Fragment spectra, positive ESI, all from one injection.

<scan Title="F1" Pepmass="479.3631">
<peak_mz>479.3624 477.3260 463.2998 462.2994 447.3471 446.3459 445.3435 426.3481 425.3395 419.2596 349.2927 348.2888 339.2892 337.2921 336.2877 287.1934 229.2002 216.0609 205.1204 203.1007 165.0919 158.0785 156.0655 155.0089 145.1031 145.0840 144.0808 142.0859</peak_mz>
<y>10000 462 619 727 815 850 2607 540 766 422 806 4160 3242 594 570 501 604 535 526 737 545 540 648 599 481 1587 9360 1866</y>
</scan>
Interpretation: Low-mass fragments fit 156.0655 C7H10NO3+, 144.0808 C10H10N+. tR 427 s.

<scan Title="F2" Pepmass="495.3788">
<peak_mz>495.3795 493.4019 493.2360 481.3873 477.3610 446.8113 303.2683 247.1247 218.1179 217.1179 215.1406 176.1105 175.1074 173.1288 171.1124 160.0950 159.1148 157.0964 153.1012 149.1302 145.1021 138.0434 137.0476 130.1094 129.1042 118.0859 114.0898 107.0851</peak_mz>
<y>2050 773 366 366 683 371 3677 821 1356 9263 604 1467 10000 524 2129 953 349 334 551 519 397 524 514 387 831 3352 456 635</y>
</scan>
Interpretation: Tentative composition C28H51N2O5+. tR 427 s.
Fragment ions: 495.3795 precursor; 303.2683 C21H35O+; 218.1179 C13H16NO2+; 217.1179 C9H17N2O4+; 175.1074 C7H15N2O3+; 173.1288 C8H17N2O2+; 171.1124 C8H15N2O2+; 153.1012 C8H13N2O+; 118.0859 C5H12NO2+; 107.0851 C8H11+

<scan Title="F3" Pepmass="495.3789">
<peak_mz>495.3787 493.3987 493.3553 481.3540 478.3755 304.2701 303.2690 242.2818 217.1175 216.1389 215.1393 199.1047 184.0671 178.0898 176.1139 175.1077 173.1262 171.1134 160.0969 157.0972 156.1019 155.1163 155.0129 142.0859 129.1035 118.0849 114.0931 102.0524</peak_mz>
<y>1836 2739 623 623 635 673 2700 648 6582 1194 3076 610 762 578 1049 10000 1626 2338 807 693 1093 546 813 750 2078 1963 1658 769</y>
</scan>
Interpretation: Tentative composition C28H51N2O5+. tR 428 s.
Fragment ions: 495.3787 precursor; 303.2690 C21H35O+; 217.1175 C9H17N2O4+; 216.1389 C14H18NO+; 215.1393 C10H19N2O3+; 175.1077 C7H15N2O3+; 171.1134 C8H15N2O2+; 160.0969 C7H14NO3+; 157.0972 C7H13N2O2+; 156.1019 C8H14NO2+; 142.0859 C7H12NO2+

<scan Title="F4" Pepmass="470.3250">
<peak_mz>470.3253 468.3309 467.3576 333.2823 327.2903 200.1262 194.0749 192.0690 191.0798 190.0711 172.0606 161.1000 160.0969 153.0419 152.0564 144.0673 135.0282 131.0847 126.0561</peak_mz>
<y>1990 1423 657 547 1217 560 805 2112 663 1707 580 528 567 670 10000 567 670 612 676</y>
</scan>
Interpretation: Tentative composition C29H44NO4+. This scan alone may not settle the call. Some main peaks are unassigned, so the spectrum may be mixed. tR 429 s.

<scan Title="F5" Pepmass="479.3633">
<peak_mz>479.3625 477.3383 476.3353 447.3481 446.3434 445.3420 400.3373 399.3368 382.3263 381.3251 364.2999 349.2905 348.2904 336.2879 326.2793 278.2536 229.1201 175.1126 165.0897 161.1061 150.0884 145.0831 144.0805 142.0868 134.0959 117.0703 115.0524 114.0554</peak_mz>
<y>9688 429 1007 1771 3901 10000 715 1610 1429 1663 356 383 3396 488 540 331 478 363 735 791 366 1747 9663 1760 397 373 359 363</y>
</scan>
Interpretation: Low-mass fragments fit 144.0805 C10H10N+, 142.0868 C7H12NO2+. tR 430 s.

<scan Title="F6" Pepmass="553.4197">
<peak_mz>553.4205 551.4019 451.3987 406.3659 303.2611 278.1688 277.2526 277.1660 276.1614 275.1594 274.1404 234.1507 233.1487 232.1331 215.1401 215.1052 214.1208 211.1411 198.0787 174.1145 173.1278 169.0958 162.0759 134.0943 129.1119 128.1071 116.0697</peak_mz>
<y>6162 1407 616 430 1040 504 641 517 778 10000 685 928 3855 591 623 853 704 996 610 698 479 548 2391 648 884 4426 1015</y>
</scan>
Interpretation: Low-mass fragments fit 128.1071 C7H14NO+, 116.0697 C5H10NO2+. tR 430 s.

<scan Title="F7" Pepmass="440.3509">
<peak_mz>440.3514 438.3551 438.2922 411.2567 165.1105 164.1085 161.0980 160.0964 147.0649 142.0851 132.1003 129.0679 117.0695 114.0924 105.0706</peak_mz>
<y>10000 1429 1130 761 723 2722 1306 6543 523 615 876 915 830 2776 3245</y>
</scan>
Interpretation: Low-mass fragments fit 117.0695 C9H9+, 105.0706 C8H9+. tR 431 s.

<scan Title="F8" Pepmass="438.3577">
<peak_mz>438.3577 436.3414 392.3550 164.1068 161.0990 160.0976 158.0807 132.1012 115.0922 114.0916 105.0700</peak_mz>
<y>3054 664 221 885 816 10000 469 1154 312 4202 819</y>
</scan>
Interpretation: Ion C26H48NO4+, likely [M+H]+ of C26H47NO4; structure open. Class: Carboxylic acids and derivatives. tR 434 s.
Fragment ions: 438.3577 precursor; 164.1068 C10H14NO+; 160.0976 C7H14NO3+; 158.0807 C7H12NO3+; 132.1012 C6H14NO2+; 114.0916 C6H12NO+; 105.0700 C8H9+

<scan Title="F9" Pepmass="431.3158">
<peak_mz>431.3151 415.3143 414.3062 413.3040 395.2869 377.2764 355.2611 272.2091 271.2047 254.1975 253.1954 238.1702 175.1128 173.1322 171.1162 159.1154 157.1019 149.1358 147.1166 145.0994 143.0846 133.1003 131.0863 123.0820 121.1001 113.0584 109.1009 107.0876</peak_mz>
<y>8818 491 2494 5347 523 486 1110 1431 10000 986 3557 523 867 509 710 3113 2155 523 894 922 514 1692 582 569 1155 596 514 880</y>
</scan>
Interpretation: Tentative composition C27H43O4+. Another ion of the same compound would help confirm this. tR 434 s.
Fragment ions: 431.3151 precursor; 413.3040 C27H41O3+ (loss of H2O); 271.2047 C19H27O+; 253.1954 C19H25+; 173.1322 C13H17+; 171.1162 C13H15+; 157.1019 C12H13+; 147.1166 C11H15+; 143.0846 C11H11+; 133.1003 C10H13+; 131.0863 C10H11+; 121.1001 C9H13+; 109.1009 C8H13+

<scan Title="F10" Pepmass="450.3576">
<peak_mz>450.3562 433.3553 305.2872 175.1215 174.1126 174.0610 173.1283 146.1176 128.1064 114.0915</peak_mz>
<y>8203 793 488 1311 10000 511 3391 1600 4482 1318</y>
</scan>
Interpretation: Tentative composition C27H48NO4+. tR 434 s.
Fragment ions: 450.3562 precursor; 174.1126 C8H16NO3+; 146.1176 C7H16NO2+; 128.1064 C7H14NO+; 114.0915 C6H12NO+

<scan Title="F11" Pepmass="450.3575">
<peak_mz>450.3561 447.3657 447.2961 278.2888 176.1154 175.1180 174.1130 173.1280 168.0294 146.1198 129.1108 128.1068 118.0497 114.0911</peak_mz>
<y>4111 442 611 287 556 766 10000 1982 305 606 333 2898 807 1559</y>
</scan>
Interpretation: Tentative composition C27H48NO4+. tR 436 s.
Fragment ions: 450.3561 precursor; 174.1130 C8H16NO3+; 128.1068 C7H14NO+; 118.0497 C4H8NO3+; 114.0911 C6H12NO+

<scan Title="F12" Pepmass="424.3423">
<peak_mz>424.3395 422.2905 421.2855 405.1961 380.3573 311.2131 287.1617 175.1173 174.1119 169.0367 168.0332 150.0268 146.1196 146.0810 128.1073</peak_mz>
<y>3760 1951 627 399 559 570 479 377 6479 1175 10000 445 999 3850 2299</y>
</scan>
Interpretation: Tentative composition C25H46NO4+. This scan alone may not settle the call. tR 438 s.

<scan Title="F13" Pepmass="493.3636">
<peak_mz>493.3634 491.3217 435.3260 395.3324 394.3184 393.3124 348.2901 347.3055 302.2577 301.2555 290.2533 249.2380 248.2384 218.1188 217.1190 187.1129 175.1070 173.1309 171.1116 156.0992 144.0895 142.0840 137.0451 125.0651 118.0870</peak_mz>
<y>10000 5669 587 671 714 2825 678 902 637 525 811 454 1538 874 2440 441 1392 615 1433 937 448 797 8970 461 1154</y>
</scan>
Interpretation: Mass differences fit C6H10O4 to 347.3055. Low-mass fragments fit 118.0870 C5H12NO2+. tR 438 s.

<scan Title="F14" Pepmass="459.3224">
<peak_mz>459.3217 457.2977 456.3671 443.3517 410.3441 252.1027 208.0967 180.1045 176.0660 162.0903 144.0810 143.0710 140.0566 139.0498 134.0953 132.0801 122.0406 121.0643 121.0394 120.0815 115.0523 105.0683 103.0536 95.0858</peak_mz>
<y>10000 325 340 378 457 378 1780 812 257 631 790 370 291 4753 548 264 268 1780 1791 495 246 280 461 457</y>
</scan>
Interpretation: Low-mass fragments fit 144.0810 C10H10N+, 143.0710 C7H11O3+, 139.0498 C6H7N2O2+, 132.0801 C9H10N+, 120.0815 C8H10N+, 103.0536 C8H7+, 95.0858 C7H11+. Ranked ion formulas (unconfirmed): C27H43N2O4+, score 0.39. tR 441 s.

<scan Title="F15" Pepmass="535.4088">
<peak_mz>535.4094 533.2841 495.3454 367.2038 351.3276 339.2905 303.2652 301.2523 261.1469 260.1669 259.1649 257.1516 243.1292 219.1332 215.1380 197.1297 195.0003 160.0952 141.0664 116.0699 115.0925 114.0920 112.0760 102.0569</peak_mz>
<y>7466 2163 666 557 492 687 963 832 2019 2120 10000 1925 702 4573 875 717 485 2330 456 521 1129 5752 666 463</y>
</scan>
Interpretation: Low-mass fragments fit 116.0699 C5H10NO2+, 114.0920 C6H12NO+, 112.0760 C6H10NO+. tR 441 s.

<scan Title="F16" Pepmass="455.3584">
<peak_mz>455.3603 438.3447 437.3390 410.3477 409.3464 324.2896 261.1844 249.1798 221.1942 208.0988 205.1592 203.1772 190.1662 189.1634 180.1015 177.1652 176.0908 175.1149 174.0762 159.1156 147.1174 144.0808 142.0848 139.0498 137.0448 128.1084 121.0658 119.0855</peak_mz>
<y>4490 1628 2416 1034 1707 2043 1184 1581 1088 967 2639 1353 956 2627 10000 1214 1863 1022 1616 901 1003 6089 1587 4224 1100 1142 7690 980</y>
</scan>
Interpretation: Low-mass fragments fit 147.1174 C11H15+, 144.0808 C10H10N+, 139.0498 C6H7N2O2+, 119.0855 C9H11+. tR 443 s.

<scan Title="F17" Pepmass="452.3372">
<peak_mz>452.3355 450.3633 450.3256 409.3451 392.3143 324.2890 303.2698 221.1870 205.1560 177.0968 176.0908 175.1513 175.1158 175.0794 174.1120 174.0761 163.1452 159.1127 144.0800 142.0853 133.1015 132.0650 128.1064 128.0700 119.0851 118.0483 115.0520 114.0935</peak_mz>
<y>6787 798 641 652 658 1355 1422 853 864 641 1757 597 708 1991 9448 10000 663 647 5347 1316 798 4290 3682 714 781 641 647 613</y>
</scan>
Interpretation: Tentative composition C26H46NO5+. tR 445 s.
Fragment ions: 452.3355 precursor; 392.3143 C24H42NO3+ (loss of C2H4O2); 324.2890 C20H38NO2+; 176.0908 C7H14NO4+; 174.1120 C8H16NO3+; 174.0761 C7H12NO4+; 144.0800 C10H10N+; 142.0853 C7H12NO2+; 133.1015 C10H13+; 132.0650 C5H10NO3+; 128.1064 C7H14NO+; 128.0700 C6H10NO2+; 119.0851 C9H11+

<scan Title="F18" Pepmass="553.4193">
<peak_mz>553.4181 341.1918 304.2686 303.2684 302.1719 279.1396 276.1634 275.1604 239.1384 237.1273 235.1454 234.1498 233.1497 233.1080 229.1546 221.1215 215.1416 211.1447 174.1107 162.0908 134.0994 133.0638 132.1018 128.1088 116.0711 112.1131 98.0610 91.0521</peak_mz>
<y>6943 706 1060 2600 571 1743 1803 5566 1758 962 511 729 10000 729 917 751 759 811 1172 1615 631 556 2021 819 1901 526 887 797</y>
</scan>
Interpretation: Low-mass fragments fit 132.1018 C6H14NO2+, 116.0711 C5H10NO2+. tR 446 s.

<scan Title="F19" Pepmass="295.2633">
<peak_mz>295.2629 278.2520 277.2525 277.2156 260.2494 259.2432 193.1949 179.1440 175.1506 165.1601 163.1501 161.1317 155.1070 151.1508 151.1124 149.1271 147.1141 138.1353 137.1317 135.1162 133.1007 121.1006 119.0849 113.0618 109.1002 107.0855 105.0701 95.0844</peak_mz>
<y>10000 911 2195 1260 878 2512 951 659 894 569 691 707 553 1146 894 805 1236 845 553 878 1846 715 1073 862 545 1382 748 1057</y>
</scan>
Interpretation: The ion is C19H35O2+. This scan alone may not settle the call. tR 447 s.
Fragment ions: 295.2629 precursor; 277.2525 C19H33O+ (loss of H2O); 259.2432 C19H31+ (loss of 2 H2O); 193.1949 C14H25+; 161.1317 C12H17+; 155.1070 C9H15O2+; 151.1124 C10H15O+; 137.1317 C10H17+; 135.1162 C10H15+; 133.1007 C10H13+; 121.1006 C9H13+; 119.0849 C9H11+; 109.1002 C8H13+; 107.0855 C8H11+; 105.0701 C8H9+
Structure candidates for C19H34O2 [M+H]+, most likely first: C=CC(C)(O)CC1C(C)(O)CCC2C(C)(C)CCCC21C, p=12%; CC(C)(O)CCCC1(C2CCC3C(O)CCCC32C)CC1, p=5%; not listed, p=83%

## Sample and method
Sample origin: Homo sapiens
Mass spectrometer: maXis
Study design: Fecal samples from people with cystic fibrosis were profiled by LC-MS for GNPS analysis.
Clinical group: cystic fibrosis
Material: feces
Dataset: CF Fecal study
